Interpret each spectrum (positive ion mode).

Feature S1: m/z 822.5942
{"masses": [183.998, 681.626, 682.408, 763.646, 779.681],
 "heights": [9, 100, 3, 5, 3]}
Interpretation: Best ion formula, uncertain: C47H85NO8P+. A better scan would help confirm this. tR 58.6 min.

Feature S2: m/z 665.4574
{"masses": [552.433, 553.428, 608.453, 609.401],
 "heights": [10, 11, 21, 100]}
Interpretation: Best ion formula, uncertain: C42H64O4P+. What was isolated is the M+2 isotope of that ion. tR 58.2 min.

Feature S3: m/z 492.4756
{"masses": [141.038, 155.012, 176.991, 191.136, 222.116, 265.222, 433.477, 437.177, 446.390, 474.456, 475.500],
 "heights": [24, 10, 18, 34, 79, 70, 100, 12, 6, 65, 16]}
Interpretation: Composition C32H62NO2+; not identified further. A better scan would help confirm this. Much of the strong signal is not assigned to this ion. tR 59.2 min.

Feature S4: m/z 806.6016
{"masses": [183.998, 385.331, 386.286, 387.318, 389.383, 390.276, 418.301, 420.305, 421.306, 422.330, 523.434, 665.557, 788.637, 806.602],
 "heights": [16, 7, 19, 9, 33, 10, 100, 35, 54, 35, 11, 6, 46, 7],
 "assignment": ["", "C23H45O4+", "C28H36N+", "", "", "C20H41NO4P+", "", "", "C22H46O5P+", "", "", "", "", "precursor"]}
Interpretation: Tentatively the lipid PE 42:4 (C47H86NO8P, [M+H-H2O]+). Confidence 0.57. tR 59.6 min.

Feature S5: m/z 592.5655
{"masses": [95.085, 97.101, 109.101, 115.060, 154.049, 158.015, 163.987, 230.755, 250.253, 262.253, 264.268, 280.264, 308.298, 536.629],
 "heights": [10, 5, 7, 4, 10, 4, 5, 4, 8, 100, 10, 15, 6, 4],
 "assignment": ["C7H11+", "C7H13+", "C8H13+", "", "", "", "", "", "C17H32N+", "C18H32N+", "C18H34N+", "C18H34NO+", "", ""]}
Interpretation: Tentatively the lipid Cer 38:2;O2 (C38H73NO3, [M+H]+). Confidence 0.68. tR 59.0 min.

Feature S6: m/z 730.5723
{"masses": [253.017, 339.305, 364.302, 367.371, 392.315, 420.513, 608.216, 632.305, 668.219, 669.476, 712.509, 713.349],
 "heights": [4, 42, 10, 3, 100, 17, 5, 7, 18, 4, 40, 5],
 "assignment": ["", "C25H39+", "C26H38N+", "", "C24H42NO3+", "", "", "", "", "", "", ""]}
Interpretation: Best ion formula, uncertain: C41H81NO7P+. A better scan would help confirm this. Confidence 0.73. tR 60.5 min.

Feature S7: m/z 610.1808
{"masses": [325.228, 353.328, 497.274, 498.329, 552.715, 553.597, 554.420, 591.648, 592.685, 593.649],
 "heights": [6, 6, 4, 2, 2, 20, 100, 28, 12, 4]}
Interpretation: Likely siloxane background ion. A better scan would help confirm this. Confidence 0.93. tR 58.3 min.

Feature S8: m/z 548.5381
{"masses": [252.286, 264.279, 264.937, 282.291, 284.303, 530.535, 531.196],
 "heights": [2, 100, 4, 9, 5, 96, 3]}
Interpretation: Best ion formula, uncertain: C36H70NO2+. tR 58.2 min.

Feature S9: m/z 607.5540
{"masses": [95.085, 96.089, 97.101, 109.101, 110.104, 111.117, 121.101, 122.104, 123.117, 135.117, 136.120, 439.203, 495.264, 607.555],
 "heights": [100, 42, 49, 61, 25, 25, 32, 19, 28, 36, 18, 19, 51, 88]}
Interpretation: Best ion formula, uncertain: C39H73O4+. tR 58.2 min.

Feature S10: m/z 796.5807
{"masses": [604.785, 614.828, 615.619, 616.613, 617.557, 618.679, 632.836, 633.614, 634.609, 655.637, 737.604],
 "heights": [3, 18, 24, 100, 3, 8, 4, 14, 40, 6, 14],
 "assignment": ["", "", "", "", "", "", "", "C42H81O3+", "", "", ""]}
Interpretation: Composition C45H83NO8P+; not identified further. A better scan would help confirm this. Confidence 0.98. tR 58.8 min.

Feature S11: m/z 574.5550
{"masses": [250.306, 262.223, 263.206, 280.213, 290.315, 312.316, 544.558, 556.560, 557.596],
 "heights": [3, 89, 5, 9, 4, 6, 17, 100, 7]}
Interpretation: Best ion formula, uncertain: C38H72NO2+. A better scan would help confirm this. Much of the strong signal is not assigned to this ion. tR 59.0 min.

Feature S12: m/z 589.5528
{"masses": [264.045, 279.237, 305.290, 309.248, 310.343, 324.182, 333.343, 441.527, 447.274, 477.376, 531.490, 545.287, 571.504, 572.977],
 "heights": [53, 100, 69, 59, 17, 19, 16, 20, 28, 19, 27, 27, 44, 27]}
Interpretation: Composition C39H73O3+; not identified further. A better scan would help confirm this. Much of the strong signal is not assigned to this ion. tR 59.6 min.

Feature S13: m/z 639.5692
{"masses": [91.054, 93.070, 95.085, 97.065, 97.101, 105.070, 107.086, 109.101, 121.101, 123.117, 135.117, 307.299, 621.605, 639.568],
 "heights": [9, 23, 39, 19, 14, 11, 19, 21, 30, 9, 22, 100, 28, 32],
 "assignment": ["C7H7+", "C7H9+", "C7H11+", "C6H9O+", "C7H13+", "C8H9+", "C8H11+", "C8H13+", "C9H13+", "C9H15+", "C10H15+", "C21H39O+", "", "precursor"]}
Interpretation: Best ion formula, uncertain: C43H75O3+. tR 59.3 min.

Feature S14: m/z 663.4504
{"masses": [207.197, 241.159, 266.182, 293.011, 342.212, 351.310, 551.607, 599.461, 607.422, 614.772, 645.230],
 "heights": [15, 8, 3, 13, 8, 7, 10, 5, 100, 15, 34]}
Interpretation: Composition C42H64O4P+; not identified further. A better scan would help confirm this. tR 59.9 min.

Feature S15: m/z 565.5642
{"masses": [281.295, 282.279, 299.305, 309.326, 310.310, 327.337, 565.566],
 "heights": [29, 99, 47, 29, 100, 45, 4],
 "assignment": ["C18H37N2+", "C18H36NO+", "C18H39N2O+", "C20H41N2+", "C20H40NO+", "C20H43N2O+", "precursor"]}
Interpretation: [M+H]+ of C36H72N2O2; probably N-[2-(hexadecanoylamino)ethyl]octadecanamide, CCCCCCCCCCCCCCCCCC(=O)NCCNC(=O)CCCCCCCCCCCCCCC or a near isomer. Confidence 0.73. tR 59.8 min.
Possible structures for C36H72N2O2 [M+H]+ (probability): N-[2-(hexadecanoylamino)ethyl]octadecanamide, CCCCCCCCCCCCCCCCCC(=O)NCCNC(=O)CCCCCCCCCCCCCCC, p=73%; none of these, p=27%

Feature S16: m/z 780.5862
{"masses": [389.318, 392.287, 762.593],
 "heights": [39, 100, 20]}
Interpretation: Best ion formula, uncertain: C45H83NO7P+. tR 59.5 min.

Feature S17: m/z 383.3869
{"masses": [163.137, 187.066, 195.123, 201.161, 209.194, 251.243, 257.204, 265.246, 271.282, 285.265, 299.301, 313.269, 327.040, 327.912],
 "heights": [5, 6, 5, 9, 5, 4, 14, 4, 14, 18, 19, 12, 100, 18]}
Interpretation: Best ion formula, uncertain: C25H51O2+. Much of the strong signal is not assigned to this ion. tR 59.2 min.

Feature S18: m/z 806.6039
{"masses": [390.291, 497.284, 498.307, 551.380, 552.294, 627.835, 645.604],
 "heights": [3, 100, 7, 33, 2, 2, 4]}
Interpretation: Best ion formula, uncertain: C47H85NO7P+. A better scan would help confirm this. tR 59.0 min.

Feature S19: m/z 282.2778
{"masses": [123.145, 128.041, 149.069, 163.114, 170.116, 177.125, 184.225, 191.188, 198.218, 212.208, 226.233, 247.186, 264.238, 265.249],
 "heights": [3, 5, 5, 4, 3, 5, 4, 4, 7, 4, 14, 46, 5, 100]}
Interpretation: Best ion formula, uncertain: C18H36NO+. tR 59.0 min.

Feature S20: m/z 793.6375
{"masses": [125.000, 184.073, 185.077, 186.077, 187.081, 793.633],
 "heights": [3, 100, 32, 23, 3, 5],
 "assignment": ["", "C5H15NO4P+", "", "", "", "precursor"]}
Interpretation: C43H90N2O8P+; most likely C43H86NO8P as [M+NH4]+. No structure assigned. Class: Glycerophospholipids. Confidence 0.89. tR 59.7 min.

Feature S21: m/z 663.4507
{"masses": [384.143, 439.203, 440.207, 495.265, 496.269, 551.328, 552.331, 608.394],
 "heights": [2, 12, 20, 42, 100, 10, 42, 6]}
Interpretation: Tentatively Tris(2,4-di-tert-butylphenyl)phosphate, CC(C)(C)c1ccc(OP(=O)(Oc2ccc(C(C)(C)C)cc2C(C)(C)C)Oc2ccc(C(C)(C)C)cc2C(C)(C)C)c(C(C)(C)C)c1 (C42H63O4P, [M+H]+). Much of the strong signal is not assigned to this ion. tR 59.4 min.

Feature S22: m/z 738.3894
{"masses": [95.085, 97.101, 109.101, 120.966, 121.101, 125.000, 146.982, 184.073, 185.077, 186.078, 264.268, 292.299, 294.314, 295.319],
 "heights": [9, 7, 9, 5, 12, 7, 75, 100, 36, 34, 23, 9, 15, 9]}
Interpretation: By mass alone: 121.101 C9H13+, 109.101 C8H13+, 97.101 C7H13+, 95.085 C7H11+. Formula: undetermined. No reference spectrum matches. tR 59.2 min.

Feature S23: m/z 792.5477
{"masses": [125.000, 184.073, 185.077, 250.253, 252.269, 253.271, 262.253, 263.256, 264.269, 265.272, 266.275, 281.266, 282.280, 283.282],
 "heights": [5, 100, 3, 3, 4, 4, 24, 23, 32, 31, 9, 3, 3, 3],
 "assignment": ["C2H6O4P+", "C5H15NO4P+", "", "", "", "", "C18H32N+", "", "C18H34N+", "", "", "", "", ""]}
Interpretation: Best ion formula, uncertain: C45H79NO8P+. Confidence 0.52. tR 58.6 min.

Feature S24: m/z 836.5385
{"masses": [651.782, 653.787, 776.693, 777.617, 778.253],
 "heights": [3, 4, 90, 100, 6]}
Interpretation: Best ion formula, uncertain: C46H79NO10P+. A better scan would help confirm this. Much of the strong signal is not assigned to this ion. tR 59.8 min.

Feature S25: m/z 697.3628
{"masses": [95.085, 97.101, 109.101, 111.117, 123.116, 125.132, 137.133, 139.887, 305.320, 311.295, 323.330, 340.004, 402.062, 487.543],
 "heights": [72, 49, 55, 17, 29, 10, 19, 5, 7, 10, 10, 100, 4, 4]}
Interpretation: By mass alone: 137.133 C10H17+, 125.132 C9H17+, 123.116 C9H15+, 111.117 C8H15+, 109.101 C8H13+, 97.101 C7H13+, 95.085 C7H11+. Formula: undetermined. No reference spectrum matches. tR 58.7 min.

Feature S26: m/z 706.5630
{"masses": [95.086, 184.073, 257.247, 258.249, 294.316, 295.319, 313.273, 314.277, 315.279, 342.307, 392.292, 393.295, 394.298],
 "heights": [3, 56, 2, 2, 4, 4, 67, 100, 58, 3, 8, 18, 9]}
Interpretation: Best ion formula, uncertain: C39H79NO7P+. What was isolated is the M+2 isotope of that ion. Confidence 0.68. tR 59.4 min.

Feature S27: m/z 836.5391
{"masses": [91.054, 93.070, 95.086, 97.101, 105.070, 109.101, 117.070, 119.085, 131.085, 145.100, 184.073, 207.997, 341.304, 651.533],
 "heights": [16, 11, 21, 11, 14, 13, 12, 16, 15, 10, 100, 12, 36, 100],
 "assignment": ["C7H7+", "C7H9+", "C7H11+", "C7H13+", "C8H9+", "C8H13+", "C9H9+", "C9H11+", "C10H11+", "C11H13+", "C5H15NO4P+", "", "C21H41O3+", ""]}
Interpretation: Tentatively the lipid PS 40:6 (C46H78NO10P, [M+H]+). Confidence 0.66. tR 58.8 min.

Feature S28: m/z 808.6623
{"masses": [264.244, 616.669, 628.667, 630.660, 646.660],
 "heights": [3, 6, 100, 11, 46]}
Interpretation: Composition C48H90NO8+; not identified further. A better scan would help confirm this. tR 60.0 min.

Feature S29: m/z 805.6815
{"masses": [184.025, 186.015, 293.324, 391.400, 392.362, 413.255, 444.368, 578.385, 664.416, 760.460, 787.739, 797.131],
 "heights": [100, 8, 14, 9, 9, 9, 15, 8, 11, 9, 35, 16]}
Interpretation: Best ion formula, uncertain: C45H94N2O7P+. A better scan would help confirm this. tR 58.4 min.

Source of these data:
Species: Mus musculus
Instrument: LTQ Orbitrap Velos
This injection: time: 2 days; material: brain cortex; strain: C57BL/6J; treatment: West Nile virus E218A mutant; extract: MPLEx chloroform/methanol, lipid phase; method: LC-MS/MS lipidomics, positive mode, C18 150 mm
Study: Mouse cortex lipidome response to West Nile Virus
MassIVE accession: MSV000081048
